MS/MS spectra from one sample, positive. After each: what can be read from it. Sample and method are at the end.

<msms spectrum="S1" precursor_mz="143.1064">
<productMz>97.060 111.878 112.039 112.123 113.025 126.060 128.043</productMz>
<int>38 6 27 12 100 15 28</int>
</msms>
Tentative composition C8H15O2+. Some main peaks are unassigned, so the spectrum may be mixed. tR 13.4 min.

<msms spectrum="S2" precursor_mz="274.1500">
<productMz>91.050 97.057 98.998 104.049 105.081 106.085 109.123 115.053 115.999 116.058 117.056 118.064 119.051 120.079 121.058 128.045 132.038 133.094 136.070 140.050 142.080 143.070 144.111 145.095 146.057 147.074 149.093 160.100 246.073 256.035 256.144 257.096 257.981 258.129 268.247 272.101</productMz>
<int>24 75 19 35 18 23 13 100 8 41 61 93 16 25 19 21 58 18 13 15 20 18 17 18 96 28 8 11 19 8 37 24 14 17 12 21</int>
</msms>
Small ions: 147.074 C5H11N2O3+, 145.095 C6H13N2O2+, 106.085 C4H12NO2+. tR 13.4 min.

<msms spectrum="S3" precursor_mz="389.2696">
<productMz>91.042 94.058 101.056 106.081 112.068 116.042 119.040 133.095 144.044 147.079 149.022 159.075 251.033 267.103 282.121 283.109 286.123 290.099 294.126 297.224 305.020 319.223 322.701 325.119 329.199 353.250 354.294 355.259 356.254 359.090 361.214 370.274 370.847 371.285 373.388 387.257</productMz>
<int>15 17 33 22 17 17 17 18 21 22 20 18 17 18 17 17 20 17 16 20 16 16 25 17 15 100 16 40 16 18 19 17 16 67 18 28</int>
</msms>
Tentative composition C24H37O4+. Some main peaks are unassigned, so the spectrum may be mixed. tR 13.5 min.

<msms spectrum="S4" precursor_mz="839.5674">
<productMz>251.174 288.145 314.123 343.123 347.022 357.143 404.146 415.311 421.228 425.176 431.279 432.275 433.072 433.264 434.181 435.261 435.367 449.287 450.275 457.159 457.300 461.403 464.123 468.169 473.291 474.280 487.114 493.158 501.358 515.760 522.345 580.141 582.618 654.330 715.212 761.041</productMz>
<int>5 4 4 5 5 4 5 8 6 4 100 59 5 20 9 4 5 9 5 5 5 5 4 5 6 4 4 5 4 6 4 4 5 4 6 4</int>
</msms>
Tentative composition C48H80NaO10+. Estimated probability 0.83. tR 13.6 min.
Fragment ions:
  m/z 421.228 C25H34NaO4+
  m/z 435.367 C24H51O6+
  m/z 457.300 C21H45O10+

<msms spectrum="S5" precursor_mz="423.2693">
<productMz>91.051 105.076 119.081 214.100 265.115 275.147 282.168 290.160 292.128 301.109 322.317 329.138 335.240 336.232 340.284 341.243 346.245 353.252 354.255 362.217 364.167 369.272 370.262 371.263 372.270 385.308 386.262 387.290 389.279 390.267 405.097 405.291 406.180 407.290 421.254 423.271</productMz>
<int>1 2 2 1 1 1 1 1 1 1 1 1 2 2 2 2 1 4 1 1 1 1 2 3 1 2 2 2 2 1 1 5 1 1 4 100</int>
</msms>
Mass differences fit H2S to 389.279, HCl to 387.290. tR 13.9 min.

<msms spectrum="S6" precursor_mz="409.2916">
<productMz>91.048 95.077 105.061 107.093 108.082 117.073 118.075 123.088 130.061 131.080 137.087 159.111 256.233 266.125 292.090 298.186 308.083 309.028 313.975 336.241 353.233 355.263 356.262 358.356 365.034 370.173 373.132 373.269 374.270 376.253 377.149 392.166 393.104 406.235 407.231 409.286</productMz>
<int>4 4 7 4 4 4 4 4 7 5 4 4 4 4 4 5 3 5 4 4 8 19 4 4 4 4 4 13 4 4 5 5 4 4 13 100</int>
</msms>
Mass differences fit 2 H2O to 373.269. Small ions: 108.082 C7H10N+. tR 13.9 min.

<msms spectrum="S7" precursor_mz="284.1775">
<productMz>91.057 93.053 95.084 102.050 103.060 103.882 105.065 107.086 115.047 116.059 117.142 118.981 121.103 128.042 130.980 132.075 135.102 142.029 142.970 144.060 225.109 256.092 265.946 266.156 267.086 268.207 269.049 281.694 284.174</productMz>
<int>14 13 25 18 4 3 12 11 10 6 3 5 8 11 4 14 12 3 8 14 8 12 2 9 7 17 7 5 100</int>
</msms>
Small ions: 107.086 C8H11+, 93.053 C3H9O3+. tR 13.9 min.

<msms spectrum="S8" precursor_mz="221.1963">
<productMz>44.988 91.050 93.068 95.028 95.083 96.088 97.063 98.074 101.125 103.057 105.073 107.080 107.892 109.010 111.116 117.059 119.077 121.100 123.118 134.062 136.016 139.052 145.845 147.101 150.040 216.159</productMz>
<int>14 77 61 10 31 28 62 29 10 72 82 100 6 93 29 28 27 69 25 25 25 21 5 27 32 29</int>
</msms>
Small ions: 111.116 C8H15+. tR 14.0 min.

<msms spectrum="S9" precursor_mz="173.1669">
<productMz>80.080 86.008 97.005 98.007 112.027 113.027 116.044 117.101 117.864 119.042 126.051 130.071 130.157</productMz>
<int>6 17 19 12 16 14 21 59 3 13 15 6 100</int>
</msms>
Unassigned. tR 14.1 min.

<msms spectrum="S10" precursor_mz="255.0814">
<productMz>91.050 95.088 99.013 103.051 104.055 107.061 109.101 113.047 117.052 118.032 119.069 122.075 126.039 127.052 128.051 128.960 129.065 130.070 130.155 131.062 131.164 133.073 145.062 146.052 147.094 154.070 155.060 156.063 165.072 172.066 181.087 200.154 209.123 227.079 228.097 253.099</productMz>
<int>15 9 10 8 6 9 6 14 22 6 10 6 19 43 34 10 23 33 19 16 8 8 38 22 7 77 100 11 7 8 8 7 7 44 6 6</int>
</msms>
Mass differences fit C5H7NO3 to 126.039. Small ions: 119.069 C5H11O3+, 117.052 C5H9O3+, 109.101 C8H13+. tR 14.3 min.

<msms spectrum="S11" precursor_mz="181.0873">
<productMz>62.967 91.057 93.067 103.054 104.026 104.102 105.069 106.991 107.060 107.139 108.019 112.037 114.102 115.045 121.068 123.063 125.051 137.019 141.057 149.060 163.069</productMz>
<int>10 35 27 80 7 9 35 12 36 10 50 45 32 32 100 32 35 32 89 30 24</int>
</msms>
Tentative composition C10H13O3+. Some main peaks are unassigned, so the spectrum may be mixed. tR 14.3 min.

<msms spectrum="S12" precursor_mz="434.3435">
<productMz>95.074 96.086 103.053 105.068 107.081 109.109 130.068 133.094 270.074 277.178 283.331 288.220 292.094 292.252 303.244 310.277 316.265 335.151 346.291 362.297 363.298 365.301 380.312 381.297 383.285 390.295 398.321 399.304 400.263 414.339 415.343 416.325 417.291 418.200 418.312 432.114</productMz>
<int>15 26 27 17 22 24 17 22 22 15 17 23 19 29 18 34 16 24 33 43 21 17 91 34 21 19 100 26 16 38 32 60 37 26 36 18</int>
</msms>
Mass differences fit H2O + NH3 to 399.304, 2 H2O to 398.321, 3 H2O to 380.312. tR 14.3 min.

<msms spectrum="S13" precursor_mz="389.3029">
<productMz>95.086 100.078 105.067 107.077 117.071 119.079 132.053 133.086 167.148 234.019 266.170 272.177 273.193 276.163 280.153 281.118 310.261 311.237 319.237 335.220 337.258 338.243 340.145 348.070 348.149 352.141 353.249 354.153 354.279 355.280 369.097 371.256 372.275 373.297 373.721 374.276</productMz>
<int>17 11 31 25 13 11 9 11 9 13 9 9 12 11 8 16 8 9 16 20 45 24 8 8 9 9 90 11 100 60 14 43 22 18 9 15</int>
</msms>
Mass differences fit NH3 to 372.275. Small ions: 119.079 C4H11N2O2+, 95.086 C7H11+. tR 14.5 min.

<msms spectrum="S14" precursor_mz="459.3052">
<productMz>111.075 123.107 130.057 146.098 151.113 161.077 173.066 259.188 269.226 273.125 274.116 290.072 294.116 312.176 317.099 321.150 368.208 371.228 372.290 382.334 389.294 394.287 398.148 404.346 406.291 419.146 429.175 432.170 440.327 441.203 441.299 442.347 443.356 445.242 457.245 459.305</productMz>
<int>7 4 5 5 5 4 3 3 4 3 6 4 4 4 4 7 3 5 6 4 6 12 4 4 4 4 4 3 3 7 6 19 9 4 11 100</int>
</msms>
Small ions: 151.113 C10H15O+. tR 14.6 min.

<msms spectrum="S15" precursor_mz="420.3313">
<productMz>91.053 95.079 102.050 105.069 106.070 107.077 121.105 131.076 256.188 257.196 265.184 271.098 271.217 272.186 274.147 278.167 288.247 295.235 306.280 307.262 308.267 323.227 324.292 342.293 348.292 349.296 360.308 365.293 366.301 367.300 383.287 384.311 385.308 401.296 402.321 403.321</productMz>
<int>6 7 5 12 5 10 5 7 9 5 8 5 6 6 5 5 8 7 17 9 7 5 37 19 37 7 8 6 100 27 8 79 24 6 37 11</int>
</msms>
Tentative composition C22H46NO6+. Estimated probability 0.61. tR 14.6 min.
Possible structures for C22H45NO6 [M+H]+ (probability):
  N-hexadecyl-2,3,4,5,6-pentahydroxyhexanamide, CCCCCCCCCCCCCCCCNC(=O)C(O)C(O)C(O)C(O)CO: 0.10
  other: 0.90
Fragment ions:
  m/z 91.053 C7H7+
  m/z 105.069 C8H9+
  m/z 306.280 C20H36NO+
  m/z 307.262 C20H35O2+
  m/z 324.292 C20H38NO2+ (loss of C2H8O4)
  m/z 360.308 C20H42NO4+ (loss of C2H4O2)
  m/z 366.301 C22H40NO3+ (loss of 3 H2O)
  m/z 384.311 C22H42NO4+ (loss of 2 H2O)
  m/z 402.321 C22H44NO5+ (loss of H2O)

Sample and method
Source: Bacteria (unidentified marine isolate)
Mass spectrometer: micrOTOF-Q II
Preparation in this study: Cultures in A1 liquid medium extracted with ethyl acetate; reverse phase C18 LC-MS on micrOTOF-Q II, electrospray positive mode.
Study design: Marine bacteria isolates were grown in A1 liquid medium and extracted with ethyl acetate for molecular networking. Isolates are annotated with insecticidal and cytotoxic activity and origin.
Extract: ethyl acetate
Material: bacterial culture extract
Insecticidal activity class: C
Method: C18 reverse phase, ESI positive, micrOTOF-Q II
Medium: A1 liquid medium
Data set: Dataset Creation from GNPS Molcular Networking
